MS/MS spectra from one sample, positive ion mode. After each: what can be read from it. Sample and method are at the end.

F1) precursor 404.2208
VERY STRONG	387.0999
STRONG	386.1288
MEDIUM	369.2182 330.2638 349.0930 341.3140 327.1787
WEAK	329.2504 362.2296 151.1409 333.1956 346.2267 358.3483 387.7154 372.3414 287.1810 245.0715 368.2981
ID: Ion formula probably C22H26N7O+. A better scan would help confirm this. Much of the strong signal is not assigned to this ion. RT = 278 s

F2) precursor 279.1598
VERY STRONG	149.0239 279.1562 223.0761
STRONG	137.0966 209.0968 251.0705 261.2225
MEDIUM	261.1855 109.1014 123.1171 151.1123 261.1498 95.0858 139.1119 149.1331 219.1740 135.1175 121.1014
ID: Likely formula C16H22O4 ([M+H]+, ion C16H23O4+). Confidence 1.00. RT = 280 s.
Structure candidates for C16H22O4 [M+H]+, most likely first: Dibutyl phthalate, CCCCOC(=O)c1ccccc1C(=O)OCCCC: 0.16; Diisobutyl phthalate, CC(C)COC(=O)c1ccccc1C(=O)OCC(C)C: 0.07; Octyl hydrogen phthalate, CCCCCCCCOC(=O)c1ccccc1C(=O)O: 0.04; MEHP, CCCCC(CC)COC(=O)c1ccccc1C(=O)O: 0.03; other: 0.70
Annotated peaks: 95.0858 C7H11+; 109.1014 C8H13+; 121.1014 C9H13+; 123.1171 C9H15+; 135.1175 C10H15+; 137.0966 C9H13O+; 139.1119 C9H15O+; 149.0239 C8H5O3+; 149.1331 C11H17+; 151.1123 C10H15O+; 209.0968 C15H13O+; 261.1498 C16H21O3+

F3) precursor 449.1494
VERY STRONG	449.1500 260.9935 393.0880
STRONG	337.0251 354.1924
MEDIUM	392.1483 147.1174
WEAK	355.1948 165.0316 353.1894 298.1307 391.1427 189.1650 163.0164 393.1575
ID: Mass differences fit C4H8 to 393.0880. Small ions: 147.1174 C11H15+. RT = 282 s

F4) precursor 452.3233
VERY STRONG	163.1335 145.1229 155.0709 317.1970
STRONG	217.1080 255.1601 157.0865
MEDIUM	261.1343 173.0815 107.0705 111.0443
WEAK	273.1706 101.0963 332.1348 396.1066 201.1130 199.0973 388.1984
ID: [M+NH4]+ of C22H42O8, probably Bis[2-(2-butoxyethoxy)ethyl] hexandioate, CCCCOCCOCCOC(=O)CCCCC(=O)OCCOCCOCCCC. Confidence 0.72. RT = 292 s.
Structure candidates for C22H42O8 [M+NH4]+, most likely first: Bis[2-(2-butoxyethoxy)ethyl] hexandioate, CCCCOCCOCCOC(=O)CCCCC(=O)OCCOCCOCCCC: 0.72; bis[2-[2-(2-methylpropoxy)ethoxy]ethyl] hexanedioate, CC(C)COCCOCCOC(=O)CCCCC(=O)OCCOCCOCC(C)C: 0.07; bis[2-(2-butoxyethoxy)ethyl] 3-methylpentanedioate, CCCCOCCOCCOC(=O)CC(C)CC(=O)OCCOCCOCCCC: 0.03; other: 0.18
Annotated peaks: 107.0705 C4H11O3+; 111.0443 C6H7O2+; 145.1229 C8H17O2+ (*CCOCCOCCCC); 155.0709 C8H11O3+; 157.0865 C8H13O3+; 163.1335 C8H19O3+ (*OCCOCCOCCCC); 173.0815 C8H13O4+; 217.1080 C10H17O5+

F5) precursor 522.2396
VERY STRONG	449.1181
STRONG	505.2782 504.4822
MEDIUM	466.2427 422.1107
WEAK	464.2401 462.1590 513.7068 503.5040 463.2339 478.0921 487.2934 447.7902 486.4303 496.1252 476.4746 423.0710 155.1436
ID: Ion formula probably C32H32N3O4+. A better scan would help confirm this. Much of the strong signal is not assigned to this ion. RT = 303 s

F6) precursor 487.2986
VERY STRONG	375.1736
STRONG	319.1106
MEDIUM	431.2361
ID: Tentatively CC(C)(C)c1cc2c(c(C(C)(C)C)c1)OP(=O)(O)Oc1c(cc(C(C)(C)C)cc1C(C)(C)C)C2 (C29H43O4P, [M+H]+). Confidence 0.54. RT = 304 s.
Structure candidates for C29H43O4P [M+H]+, most likely first: CC(C)(C)c1cc2c(c(C(C)(C)C)c1)OP(=O)(O)Oc1c(cc(C(C)(C)C)cc1C(C)(C)C)C2: 0.54; CC(C)(C)c1ccc2c(C(C)(C)C)c1Cc1c(C(C)(C)C)ccc(c1C(C)(C)C)OP(=O)(O)O2: 0.04; COP1(=O)Oc2c(cc(C(C)(C)C)cc2C(C)(C)C)-c2cc(C(C)(C)C)cc(C(C)(C)C)c2O1: 0.04; CC(C)(C)c1cc2c(c(C(C)(C)C)c1)Cc1c(cc(C(C)(C)C)cc1C(C)(C)C)OP(=O)(O)O2: 0.04; other: 0.34
Annotated peaks: 319.1106 C17H20O4P+; 375.1736 C21H28O4P+; 431.2361 C25H36O4P+

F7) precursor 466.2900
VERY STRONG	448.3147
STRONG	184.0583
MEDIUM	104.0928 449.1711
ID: The ion is C22H45NO7P+. A better scan would help confirm this. Much of the strong signal is not assigned to this ion. RT = 307 s

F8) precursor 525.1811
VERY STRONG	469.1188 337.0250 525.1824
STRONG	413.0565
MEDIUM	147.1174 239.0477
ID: Ion formula probably C25H35O8P2+. Confidence 0.67. RT = 310 s.
Structure candidates for C25H34O8P2 [M+H]+, most likely first: CC(C)(C)c1ccc(OP2(=O)OCC3(COP(=O)(Oc4ccccc4)OC3)CO2)c(C(C)(C)C)c1 (in silico): 0.13; other: 0.87
Annotated peaks: 147.1174 C11H15+; 239.0477 C11H12O4P+; 337.0250 C11H15O8P2+; 413.0565 C17H19O8P2+; 469.1188 C21H27O8P2+; 525.1824 C25H35O8P2+ (precursor)

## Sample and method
Mass spectrometer: LTQ Velos ETD
Run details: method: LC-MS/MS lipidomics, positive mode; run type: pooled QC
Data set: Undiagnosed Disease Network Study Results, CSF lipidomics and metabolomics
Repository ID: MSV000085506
